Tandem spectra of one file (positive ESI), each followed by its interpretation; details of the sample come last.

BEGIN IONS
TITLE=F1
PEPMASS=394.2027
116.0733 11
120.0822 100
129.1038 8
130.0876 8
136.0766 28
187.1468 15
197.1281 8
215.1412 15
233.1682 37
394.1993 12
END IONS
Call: By mass alone: 136.0766 C8H10NO+. Possible markers: 136.0766 (tyrosine immonium). Observed at 2.7 min.

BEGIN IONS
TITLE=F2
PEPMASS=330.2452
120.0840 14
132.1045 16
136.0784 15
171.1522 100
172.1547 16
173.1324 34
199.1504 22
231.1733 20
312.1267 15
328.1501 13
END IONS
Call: Ion formula probably C21H32NO2+. A better scan would help confirm this. Much of the strong signal is not assigned to this ion. Observed at 3.2 min.

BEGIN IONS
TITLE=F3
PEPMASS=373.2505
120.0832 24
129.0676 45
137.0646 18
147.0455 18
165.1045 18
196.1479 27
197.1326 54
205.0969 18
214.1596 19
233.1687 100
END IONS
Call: Unassigned. Observed at 3.1 min.

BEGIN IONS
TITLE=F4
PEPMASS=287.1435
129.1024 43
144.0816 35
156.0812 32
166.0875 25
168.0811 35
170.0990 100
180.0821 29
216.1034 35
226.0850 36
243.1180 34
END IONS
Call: Unassigned. Observed at 2.9 min.

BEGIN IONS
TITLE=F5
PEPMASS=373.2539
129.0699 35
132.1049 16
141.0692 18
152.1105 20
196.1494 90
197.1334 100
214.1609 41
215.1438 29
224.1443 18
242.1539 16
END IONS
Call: By mass alone: 129.0699 C10H9+. Observed at 3.4 min.

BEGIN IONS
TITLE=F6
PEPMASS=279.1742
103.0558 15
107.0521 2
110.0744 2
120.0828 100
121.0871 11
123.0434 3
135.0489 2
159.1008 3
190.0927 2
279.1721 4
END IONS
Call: Ranked ion formulas (unconfirmed): C12H27N2O3S+ 0.49. Observed at 3.0 min.

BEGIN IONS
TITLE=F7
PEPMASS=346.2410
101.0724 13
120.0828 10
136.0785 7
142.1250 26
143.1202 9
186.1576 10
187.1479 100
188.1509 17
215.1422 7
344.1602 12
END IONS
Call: Ranked ion formulas (unconfirmed): C18H36NO3S+ 0.12. Observed at 3.3 min.

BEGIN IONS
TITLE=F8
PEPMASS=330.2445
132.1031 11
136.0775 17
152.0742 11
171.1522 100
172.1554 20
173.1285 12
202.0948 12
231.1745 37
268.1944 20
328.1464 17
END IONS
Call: Ion formula probably C21H32NO2+. A better scan would help confirm this. Much of the strong signal is not assigned to this ion. Observed at 3.2 min.

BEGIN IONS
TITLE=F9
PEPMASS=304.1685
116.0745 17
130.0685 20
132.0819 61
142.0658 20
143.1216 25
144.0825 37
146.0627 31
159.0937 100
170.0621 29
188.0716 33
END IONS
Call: By mass alone: 142.0658 C10H8N+. Observed at 2.8 min.

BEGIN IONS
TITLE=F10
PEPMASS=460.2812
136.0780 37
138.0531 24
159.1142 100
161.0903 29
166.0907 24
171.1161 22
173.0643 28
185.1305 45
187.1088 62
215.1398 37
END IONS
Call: By mass alone: 161.0903 C6H13N2O3+. Observed at 2.6 min.

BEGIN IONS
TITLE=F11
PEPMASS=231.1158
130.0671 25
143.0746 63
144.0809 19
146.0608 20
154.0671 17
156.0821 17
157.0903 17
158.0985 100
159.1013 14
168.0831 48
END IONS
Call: Ranked ion formulas (unconfirmed): C10H19N2O2S+ 0.77. Top candidate: [M+H]+ of C10H18N2O2S. Under C10H19N2O2S+: assigned ions: 168.0831 C9H14NS+, 158.0985 C8H16NS+, 154.0671 C8H12NS+, 130.0671 C6H12NS+. Observed at 2.7 min.

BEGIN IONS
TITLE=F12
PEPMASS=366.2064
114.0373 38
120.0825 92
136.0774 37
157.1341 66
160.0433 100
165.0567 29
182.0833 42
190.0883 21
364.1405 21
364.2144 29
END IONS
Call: By mass alone: 157.1341 C8H17N2O+. Observed at 2.7 min.

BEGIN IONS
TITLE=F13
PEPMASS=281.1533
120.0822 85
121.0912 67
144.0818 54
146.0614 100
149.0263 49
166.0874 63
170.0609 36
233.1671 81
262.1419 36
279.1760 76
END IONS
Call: Not annotated. Observed at 2.8 min.

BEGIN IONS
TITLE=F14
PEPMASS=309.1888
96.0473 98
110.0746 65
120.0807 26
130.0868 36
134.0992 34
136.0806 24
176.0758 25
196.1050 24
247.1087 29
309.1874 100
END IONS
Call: By mass alone: 130.0868 C6H12NO2+. Observed at 3.4 min.

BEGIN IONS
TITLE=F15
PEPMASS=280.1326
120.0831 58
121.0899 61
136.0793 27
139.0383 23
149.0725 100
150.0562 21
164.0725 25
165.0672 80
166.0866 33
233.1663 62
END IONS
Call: Unknown. Observed at 2.8 min.

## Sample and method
Organisms in the study include: Homo sapiens, Rattus norvegicus
Mass spectrometer: maXis
Preparation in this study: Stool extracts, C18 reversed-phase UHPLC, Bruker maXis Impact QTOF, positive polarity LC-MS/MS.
Material: stool
Method: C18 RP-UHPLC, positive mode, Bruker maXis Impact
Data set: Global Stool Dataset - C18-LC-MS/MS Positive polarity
Tags: Stool
